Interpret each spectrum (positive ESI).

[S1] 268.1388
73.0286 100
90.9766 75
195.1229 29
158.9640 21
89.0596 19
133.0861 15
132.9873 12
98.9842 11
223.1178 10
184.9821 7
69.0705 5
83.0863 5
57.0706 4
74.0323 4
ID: Best ion formula, uncertain: C10H22NO7+. A better scan would help confirm this. (p = 0.78). Retention time: 386 s.
Peak assignments: 223.1178 C9H19O6+ (loss of CH3NO) | 195.1229 C8H19O5+ (loss of C2H3NO2) | 133.0861 C6H13O3+ (loss of C4H9NO4) | 89.0596 C4H9O2+ (loss of C6H13NO5) | 83.0863 C6H11+ (loss of C4H11NO7) | 73.0286 C3H5O2+ (loss of C7H17NO5) | 69.0705 C5H9+ (loss of C5H13NO7) | 57.0706 C4H9+

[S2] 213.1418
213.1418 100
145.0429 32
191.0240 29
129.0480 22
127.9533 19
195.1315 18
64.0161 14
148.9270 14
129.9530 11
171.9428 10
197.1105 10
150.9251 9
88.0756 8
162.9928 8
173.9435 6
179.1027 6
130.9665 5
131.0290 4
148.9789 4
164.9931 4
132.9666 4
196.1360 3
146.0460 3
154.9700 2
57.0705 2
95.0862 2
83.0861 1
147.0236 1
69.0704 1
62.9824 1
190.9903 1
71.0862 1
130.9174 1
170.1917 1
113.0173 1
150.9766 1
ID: Mass differences fit H2O to 195.1315. Formula: undetermined. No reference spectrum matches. Retention time: 387 s.

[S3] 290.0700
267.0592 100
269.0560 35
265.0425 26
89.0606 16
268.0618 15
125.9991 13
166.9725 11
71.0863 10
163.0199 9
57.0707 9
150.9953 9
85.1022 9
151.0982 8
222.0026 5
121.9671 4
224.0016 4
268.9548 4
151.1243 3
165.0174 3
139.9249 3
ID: Formula: undetermined. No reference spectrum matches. Retention time: 387 s.

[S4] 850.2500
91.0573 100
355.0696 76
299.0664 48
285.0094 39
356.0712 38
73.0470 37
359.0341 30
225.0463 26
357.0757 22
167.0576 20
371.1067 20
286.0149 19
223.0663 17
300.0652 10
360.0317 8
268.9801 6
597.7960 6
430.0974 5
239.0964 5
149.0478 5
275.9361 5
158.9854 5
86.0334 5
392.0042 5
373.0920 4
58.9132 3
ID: Likely siloxane background ion. (p = 0.95). Retention time: 387 s.

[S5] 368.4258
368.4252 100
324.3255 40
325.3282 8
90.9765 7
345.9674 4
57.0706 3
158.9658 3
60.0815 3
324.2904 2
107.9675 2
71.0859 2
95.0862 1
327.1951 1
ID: Best ion formula, uncertain: C25H54N+. A better scan would help confirm this. Retention time: 388 s.

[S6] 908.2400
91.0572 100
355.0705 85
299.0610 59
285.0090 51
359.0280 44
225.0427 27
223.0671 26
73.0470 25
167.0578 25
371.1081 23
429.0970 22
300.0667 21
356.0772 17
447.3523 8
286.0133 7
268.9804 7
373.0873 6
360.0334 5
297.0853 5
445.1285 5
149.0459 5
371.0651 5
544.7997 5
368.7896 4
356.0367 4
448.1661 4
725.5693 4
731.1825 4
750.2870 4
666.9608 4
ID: Likely siloxane background ion. (p = 0.95). Retention time: 388 s.

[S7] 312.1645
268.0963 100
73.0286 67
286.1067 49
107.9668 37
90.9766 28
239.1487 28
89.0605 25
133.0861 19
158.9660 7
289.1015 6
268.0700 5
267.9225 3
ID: Ion formula C12H26NO8+; adduct and structure open. A better scan would help confirm this. Some main peaks are unassigned, so the spectrum may be mixed. Retention time: 389 s.

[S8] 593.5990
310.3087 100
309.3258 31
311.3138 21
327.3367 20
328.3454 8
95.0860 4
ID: [M+H]+ of C38H76N2O2; probably CCCCCCCCCCCCCCCCCC(=O)NCCNC(=O)CCCCCCCCCCCCCCCCC or a near isomer. Class: Fatty Acyls. (p = 0.75). Retention time: 390 s.
Peak assignments: 327.3367 C20H43N2O+ | 310.3087 C20H40NO+ | 309.3258 C20H41N2+ | 95.0860 C7H11+
Possible structures for C38H76N2O2 [M+H]+ (probability): CCCCCCCCCCCCCCCCCC(=O)NCCNC(=O)CCCCCCCCCCCCCCCCC, p=0.75 | something else, p=0.25

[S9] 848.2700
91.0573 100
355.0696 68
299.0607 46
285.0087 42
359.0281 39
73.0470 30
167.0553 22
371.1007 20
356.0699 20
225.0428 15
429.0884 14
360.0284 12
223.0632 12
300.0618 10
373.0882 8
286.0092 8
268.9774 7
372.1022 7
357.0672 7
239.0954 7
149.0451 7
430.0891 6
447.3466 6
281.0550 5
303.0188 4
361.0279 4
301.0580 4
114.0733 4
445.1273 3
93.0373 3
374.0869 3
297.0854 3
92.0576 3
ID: Likely siloxane background ion. (p = 0.95). Retention time: 391 s.

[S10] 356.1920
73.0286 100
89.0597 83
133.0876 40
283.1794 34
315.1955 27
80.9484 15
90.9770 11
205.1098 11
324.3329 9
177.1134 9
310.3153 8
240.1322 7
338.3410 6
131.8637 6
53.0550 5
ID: Formula: undetermined. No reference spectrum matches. Retention time: 391 s.

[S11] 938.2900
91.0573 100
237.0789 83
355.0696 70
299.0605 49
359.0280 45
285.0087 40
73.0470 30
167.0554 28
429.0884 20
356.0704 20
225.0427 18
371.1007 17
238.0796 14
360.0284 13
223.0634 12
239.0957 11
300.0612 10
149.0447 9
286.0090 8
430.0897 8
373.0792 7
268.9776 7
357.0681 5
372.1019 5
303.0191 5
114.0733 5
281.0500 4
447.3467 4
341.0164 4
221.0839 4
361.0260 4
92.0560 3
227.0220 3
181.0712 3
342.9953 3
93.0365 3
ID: Likely siloxane background ion. (p = 0.95). Retention time: 392 s.

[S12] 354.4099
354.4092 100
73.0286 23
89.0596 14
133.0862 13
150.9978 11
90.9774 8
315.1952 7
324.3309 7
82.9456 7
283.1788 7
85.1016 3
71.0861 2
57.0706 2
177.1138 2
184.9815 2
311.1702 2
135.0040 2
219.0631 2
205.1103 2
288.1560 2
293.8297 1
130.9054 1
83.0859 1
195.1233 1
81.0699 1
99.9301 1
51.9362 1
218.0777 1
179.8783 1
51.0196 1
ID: Formula: undetermined. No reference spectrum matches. Retention time: 393 s.

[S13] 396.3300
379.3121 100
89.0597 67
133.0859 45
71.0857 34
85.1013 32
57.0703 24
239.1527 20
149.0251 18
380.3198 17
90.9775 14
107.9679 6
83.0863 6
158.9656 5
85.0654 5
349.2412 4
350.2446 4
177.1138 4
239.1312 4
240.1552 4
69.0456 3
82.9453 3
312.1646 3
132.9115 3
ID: Ion formula C20H46NO6+; adduct and structure open. Class: Organooxygen compounds. (p = 1.00). Retention time: 393 s.
Peak assignments: 133.0859 C6H13O3+ | 89.0597 C4H9O2+ | 85.1013 C6H13+ | 85.0654 C5H9O+ | 83.0863 C6H11+ | 71.0857 C5H11+ | 57.0703 C4H9+

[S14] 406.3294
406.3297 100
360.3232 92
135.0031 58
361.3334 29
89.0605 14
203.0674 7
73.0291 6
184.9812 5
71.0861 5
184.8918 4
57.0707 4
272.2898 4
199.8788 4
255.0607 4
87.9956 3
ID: Best ion formula, uncertain: C23H45NNaO3+. Another ion of the same compound would help confirm this. (p = 0.71). Retention time: 394 s.
Peak assignments: 406.3297 precursor | 360.3232 C22H43NNaO+ (loss of CH2O2) | 73.0291 C3H5O2+ | 71.0861 C5H11+ | 57.0707 C4H9+

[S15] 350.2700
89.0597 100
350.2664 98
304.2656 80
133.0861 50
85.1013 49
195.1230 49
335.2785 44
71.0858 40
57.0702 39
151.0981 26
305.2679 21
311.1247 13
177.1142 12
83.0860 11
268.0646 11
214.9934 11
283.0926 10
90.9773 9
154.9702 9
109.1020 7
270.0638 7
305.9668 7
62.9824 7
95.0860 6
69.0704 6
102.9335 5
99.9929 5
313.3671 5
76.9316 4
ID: Tentatively 2-(dodecylamino)-3-(4-hydroxyphenyl)propanoic acid, CCCCCCCCCCCCNC(Cc1ccc(O)cc1)C(=O)O or a related isomer (C21H35NO3, [M+H]+). A better scan would help confirm this. (p = 0.55). Retention time: 395 s.
Peak assignments: 350.2664 precursor | 304.2656 C20H34NO+ (loss of CH2O2) | 151.0981 C9H13NO+• | 109.1020 C8H13+ | 95.0860 C7H11+ | 85.1013 C6H13+ | 83.0860 C6H11+ | 71.0858 C5H11+ | 69.0704 C5H9+ | 57.0702 C4H9+
Possible structures for C21H35NO3 [M+H]+ (probability): 2-(dodecylamino)-3-(4-hydroxyphenyl)propanoic acid, CCCCCCCCCCCCNC(Cc1ccc(O)cc1)C(=O)O, p=0.22 | 2-amino-3-(4-dodecoxyphenyl)propanoic acid, CCCCCCCCCCCCOc1ccc(CC(N)C(=O)O)cc1, p=0.07 | something else, p=0.71

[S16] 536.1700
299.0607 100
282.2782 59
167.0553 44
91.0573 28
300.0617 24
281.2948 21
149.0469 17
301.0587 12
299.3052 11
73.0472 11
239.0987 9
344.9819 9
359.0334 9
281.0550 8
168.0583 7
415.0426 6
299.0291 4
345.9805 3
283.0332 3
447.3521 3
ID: Likely siloxane background ion. (p = 0.95). Retention time: 395 s.

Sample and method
MS platform: Q Exactive
Preparation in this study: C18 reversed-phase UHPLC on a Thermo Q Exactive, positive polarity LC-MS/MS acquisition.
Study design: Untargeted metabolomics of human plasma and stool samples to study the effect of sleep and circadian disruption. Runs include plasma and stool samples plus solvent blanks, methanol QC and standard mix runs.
Method: C18 RP-UHPLC, positive mode, Q Exactive
Run type: standard
Dataset: ONR HumanStudy
MassIVE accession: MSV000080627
